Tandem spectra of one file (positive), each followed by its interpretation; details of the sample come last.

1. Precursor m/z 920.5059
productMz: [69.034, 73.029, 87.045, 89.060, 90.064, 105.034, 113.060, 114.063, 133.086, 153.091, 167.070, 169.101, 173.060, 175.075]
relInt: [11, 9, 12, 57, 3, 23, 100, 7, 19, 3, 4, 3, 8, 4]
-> Low-mass fragments fit 89.060 C4H9O2+, 87.045 C4H7O2+, 73.029 C3H5O2+. Possible markers: 89.060 (polyethylene glycol unit). RT 18.1 min.

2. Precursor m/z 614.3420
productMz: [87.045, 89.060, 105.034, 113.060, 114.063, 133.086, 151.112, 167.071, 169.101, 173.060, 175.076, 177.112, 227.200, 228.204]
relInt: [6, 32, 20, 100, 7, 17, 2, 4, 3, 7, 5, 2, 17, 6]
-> Low-mass fragments fit 89.060 C4H9O2+, 87.045 C4H7O2+. Possible markers: 89.060 (polyethylene glycol unit). Candidate ion formulas, none certain: C27H52NO14+, score 0.17. RT 18.0 min.

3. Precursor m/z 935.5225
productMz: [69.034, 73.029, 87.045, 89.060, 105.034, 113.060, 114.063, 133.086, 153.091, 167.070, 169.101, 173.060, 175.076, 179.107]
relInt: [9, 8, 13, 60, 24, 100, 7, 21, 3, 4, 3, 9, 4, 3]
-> Low-mass fragments fit 89.060 C4H9O2+, 87.045 C4H7O2+, 73.029 C3H5O2+. Possible markers: 89.060 (polyethylene glycol unit). RT 18.0 min.

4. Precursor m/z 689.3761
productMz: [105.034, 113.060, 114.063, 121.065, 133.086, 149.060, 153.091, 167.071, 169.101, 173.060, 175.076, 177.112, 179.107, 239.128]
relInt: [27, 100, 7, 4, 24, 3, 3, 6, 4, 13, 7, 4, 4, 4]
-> Candidate ion formulas, none certain: C34H57O14+, score 0.15. RT 18.1 min.

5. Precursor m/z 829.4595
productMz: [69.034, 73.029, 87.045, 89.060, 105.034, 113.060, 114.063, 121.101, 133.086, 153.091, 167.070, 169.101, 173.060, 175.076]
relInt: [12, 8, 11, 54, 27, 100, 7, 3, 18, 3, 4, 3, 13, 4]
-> Low-mass fragments fit 89.060 C4H9O2+, 87.045 C4H7O2+, 73.029 C3H5O2+. Possible markers: 89.060 (polyethylene glycol unit). RT 18.1 min.

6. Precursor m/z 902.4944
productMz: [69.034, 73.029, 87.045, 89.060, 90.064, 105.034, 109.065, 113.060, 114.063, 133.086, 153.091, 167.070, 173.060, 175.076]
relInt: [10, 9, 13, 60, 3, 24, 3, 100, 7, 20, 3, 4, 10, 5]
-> Low-mass fragments fit 89.060 C4H9O2+, 87.045 C4H7O2+, 73.029 C3H5O2+. Possible markers: 89.060 (polyethylene glycol unit). RT 18.0 min.

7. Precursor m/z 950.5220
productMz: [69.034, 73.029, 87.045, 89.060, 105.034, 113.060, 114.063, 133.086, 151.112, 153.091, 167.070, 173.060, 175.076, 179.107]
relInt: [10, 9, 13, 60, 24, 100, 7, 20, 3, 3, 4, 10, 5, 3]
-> Low-mass fragments fit 89.060 C4H9O2+, 87.045 C4H7O2+, 73.029 C3H5O2+. Possible markers: 89.060 (polyethylene glycol unit). RT 17.9 min.

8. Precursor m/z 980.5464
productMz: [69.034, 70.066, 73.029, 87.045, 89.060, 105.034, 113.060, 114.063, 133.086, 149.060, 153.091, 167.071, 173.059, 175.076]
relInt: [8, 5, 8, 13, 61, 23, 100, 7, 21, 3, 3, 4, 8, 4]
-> Low-mass fragments fit 89.060 C4H9O2+, 87.045 C4H7O2+, 73.029 C3H5O2+. Possible markers: 89.060 (polyethylene glycol unit). RT 18.0 min.

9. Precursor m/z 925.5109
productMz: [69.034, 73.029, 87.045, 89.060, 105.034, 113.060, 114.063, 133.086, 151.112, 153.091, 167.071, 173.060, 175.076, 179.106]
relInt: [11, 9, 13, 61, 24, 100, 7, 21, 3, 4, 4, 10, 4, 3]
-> Low-mass fragments fit 89.060 C4H9O2+, 87.045 C4H7O2+, 73.029 C3H5O2+. Possible markers: 89.060 (polyethylene glycol unit). RT 18.0 min.

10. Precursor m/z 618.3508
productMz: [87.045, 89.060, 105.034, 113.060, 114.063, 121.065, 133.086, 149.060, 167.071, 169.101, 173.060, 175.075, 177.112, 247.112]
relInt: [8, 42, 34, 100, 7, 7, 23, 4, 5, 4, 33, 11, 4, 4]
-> Low-mass fragments fit 89.060 C4H9O2+, 87.045 C4H7O2+. Possible markers: 89.060 (polyethylene glycol unit). Candidate ion formulas, none certain: C30H52NO12+, score 0.24. RT 17.9 min.

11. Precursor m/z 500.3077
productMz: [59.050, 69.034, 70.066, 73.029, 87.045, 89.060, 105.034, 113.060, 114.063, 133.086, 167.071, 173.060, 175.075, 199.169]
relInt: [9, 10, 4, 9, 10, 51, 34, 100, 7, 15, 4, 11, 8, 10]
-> Low-mass fragments fit 89.060 C4H9O2+, 87.045 C4H7O2+, 73.029 C3H5O2+, 59.050 C3H7O+. Possible markers: 89.060 (polyethylene glycol unit). Candidate ion formulas, none certain: C22H46NO11+, score 0.36. RT 18.0 min.

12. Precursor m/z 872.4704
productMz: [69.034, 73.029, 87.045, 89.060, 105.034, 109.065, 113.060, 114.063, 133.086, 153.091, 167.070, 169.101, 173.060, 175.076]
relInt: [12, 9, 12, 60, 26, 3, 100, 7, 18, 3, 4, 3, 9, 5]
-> Low-mass fragments fit 89.060 C4H9O2+, 87.045 C4H7O2+, 73.029 C3H5O2+. Possible markers: 89.060 (polyethylene glycol unit). RT 18.0 min.

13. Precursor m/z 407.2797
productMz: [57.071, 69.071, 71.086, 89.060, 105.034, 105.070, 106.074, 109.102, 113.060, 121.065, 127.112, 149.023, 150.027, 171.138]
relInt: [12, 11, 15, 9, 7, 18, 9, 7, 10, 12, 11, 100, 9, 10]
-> Ion C24H39O5+, likely [M+H]+ of C24H38O5; structure open. Estimated probability 0.79. RT 18.0 min.
Peak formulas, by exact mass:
  57.071 C4H9+
  69.071 C5H9+
  71.086 C5H11+
  105.034 C7H5O+
  105.070 C8H9+
  109.102 C8H13+
  113.060 C6H9O2+
  121.065 C8H9O+
  127.112 C8H15O+
  171.138 C10H19O2+

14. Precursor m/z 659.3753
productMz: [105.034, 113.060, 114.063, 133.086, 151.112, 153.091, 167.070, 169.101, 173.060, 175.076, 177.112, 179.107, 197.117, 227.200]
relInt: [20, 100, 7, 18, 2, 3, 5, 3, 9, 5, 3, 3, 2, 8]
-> Candidate ion formulas, none certain: C37H55O10+, score 0.12; C35H56NaO10+, score 0.11. RT 18.0 min.

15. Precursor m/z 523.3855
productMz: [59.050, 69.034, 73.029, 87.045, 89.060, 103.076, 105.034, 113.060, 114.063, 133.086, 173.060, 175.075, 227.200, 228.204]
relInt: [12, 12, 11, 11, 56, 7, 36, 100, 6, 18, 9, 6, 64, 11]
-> Ion C27H55O9+, likely [M+H]+ of C27H54O9; structure open. Estimated probability 0.70. RT 17.9 min.
Structure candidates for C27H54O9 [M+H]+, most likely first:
  CCCCCCCCCCCC(=O)OCCOCCOCCOCCOCCOCCOCCOC: 0.32
  not listed: 0.68
Peak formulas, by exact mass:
  59.050 C3H7O+
  69.034 C4H5O+
  73.029 C3H5O2+
  87.045 C4H7O2+
  89.060 C4H9O2+
  103.076 C5H11O2+
  105.034 C7H5O+
  113.060 C6H9O2+
  175.075 C11H11O2+
  227.200 C14H27O2+

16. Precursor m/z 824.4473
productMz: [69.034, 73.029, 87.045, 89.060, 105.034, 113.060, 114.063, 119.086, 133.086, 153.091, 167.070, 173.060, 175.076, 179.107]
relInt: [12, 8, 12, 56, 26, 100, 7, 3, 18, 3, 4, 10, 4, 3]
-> Low-mass fragments fit 89.060 C4H9O2+, 87.045 C4H7O2+, 73.029 C3H5O2+. Possible markers: 89.060 (polyethylene glycol unit). RT 18.1 min.

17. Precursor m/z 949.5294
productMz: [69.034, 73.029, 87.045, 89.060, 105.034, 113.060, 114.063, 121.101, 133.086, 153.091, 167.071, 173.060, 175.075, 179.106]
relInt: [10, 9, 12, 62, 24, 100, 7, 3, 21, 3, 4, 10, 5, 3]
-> Ion formula probably C49H77N2O16+. Another ion of the same compound would help confirm this. Estimated probability 0.67. RT 18.1 min.
Peak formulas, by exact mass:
  69.034 C4H5O+
  73.029 C3H5O2+
  87.045 C4H7O2+
  89.060 C4H9O2+
  105.034 C7H5O+
  113.060 C6H9O2+
  167.071 C9H11O3+
  175.075 C11H11O2+

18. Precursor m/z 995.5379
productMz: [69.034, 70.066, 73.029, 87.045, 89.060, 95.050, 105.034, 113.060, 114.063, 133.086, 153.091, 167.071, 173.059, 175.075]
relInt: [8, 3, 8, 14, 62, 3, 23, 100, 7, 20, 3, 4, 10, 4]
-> Low-mass fragments fit 89.060 C4H9O2+, 87.045 C4H7O2+, 73.029 C3H5O2+. Possible markers: 89.060 (polyethylene glycol unit). RT 17.9 min.

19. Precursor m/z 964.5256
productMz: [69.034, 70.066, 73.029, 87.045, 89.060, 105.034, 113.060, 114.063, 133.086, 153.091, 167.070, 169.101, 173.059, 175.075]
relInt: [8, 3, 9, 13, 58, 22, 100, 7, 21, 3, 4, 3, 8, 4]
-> Low-mass fragments fit 89.060 C4H9O2+, 87.045 C4H7O2+, 73.029 C3H5O2+. Possible markers: 89.060 (polyethylene glycol unit). RT 17.9 min.

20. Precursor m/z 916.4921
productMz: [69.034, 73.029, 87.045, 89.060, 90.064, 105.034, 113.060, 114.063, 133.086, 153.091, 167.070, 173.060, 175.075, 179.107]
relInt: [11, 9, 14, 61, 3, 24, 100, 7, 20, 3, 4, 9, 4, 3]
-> Low-mass fragments fit 89.060 C4H9O2+, 87.045 C4H7O2+, 73.029 C3H5O2+. Possible markers: 89.060 (polyethylene glycol unit). RT 17.9 min.

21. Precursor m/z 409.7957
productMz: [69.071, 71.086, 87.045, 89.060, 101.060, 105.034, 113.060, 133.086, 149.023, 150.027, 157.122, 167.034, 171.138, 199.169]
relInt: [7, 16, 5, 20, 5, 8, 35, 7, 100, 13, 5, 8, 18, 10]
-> Low-mass fragments fit 89.060 C4H9O2+, 87.045 C4H7O2+, 71.086 C5H11+, 69.071 C5H9+. Possible markers: 89.060 (polyethylene glycol unit). RT 18.0 min.

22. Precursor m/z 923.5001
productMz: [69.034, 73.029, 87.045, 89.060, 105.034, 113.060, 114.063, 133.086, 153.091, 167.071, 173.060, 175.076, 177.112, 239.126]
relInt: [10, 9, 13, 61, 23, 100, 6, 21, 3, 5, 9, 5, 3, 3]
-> Low-mass fragments fit 89.060 C4H9O2+, 87.045 C4H7O2+, 73.029 C3H5O2+. Possible markers: 89.060 (polyethylene glycol unit). RT 18.0 min.

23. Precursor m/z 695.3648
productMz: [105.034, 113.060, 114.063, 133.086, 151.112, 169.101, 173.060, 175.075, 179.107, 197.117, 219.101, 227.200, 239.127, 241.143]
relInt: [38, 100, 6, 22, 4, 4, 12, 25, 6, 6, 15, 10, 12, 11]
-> Candidate ion formulas, none certain: C36H55O13+, score 0.35. RT 17.9 min.

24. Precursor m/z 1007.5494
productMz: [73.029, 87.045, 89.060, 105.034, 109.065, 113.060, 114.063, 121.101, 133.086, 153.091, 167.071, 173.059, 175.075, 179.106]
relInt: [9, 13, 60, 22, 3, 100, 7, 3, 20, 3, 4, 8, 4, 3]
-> Low-mass fragments fit 89.060 C4H9O2+, 87.045 C4H7O2+, 73.029 C3H5O2+. Possible markers: 89.060 (polyethylene glycol unit). RT 18.0 min.

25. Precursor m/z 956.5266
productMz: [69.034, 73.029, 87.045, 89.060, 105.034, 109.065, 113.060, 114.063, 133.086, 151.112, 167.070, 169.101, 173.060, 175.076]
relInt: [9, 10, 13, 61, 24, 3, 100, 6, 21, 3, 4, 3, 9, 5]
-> Low-mass fragments fit 89.060 C4H9O2+, 87.045 C4H7O2+, 73.029 C3H5O2+. Possible markers: 89.060 (polyethylene glycol unit). RT 18.0 min.

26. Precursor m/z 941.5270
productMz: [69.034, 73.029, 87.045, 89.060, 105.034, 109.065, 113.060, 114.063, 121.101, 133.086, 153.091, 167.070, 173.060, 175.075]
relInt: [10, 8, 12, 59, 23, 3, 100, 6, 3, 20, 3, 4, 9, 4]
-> Low-mass fragments fit 89.060 C4H9O2+, 87.045 C4H7O2+, 73.029 C3H5O2+. Possible markers: 89.060 (polyethylene glycol unit). RT 18.0 min.

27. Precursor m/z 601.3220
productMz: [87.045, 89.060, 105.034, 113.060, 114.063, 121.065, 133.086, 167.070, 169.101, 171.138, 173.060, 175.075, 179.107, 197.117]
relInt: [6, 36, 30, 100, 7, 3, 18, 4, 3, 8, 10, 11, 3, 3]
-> Low-mass fragments fit 89.060 C4H9O2+, 87.045 C4H7O2+. Possible markers: 89.060 (polyethylene glycol unit). Candidate ion formulas, none certain: C30H49O12+, score 0.18. RT 18.0 min.

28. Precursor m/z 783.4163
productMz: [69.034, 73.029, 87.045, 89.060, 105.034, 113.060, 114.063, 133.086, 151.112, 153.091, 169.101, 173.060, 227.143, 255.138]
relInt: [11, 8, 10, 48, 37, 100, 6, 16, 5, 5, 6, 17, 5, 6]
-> Low-mass fragments fit 89.060 C4H9O2+, 87.045 C4H7O2+, 73.029 C3H5O2+. Possible markers: 89.060 (polyethylene glycol unit). RT 17.9 min.

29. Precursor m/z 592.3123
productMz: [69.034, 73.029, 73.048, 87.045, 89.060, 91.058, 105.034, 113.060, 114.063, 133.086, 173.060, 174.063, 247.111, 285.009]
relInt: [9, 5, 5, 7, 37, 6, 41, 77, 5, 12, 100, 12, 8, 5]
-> Low-mass fragments fit 89.060 C4H9O2+, 87.045 C4H7O2+. Possible markers: 89.060 (polyethylene glycol unit). RT 17.9 min.

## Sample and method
Source: Theonella swinhoei
Mass spectrometer: Q Exactive
Strain: yellow chemotype
Project: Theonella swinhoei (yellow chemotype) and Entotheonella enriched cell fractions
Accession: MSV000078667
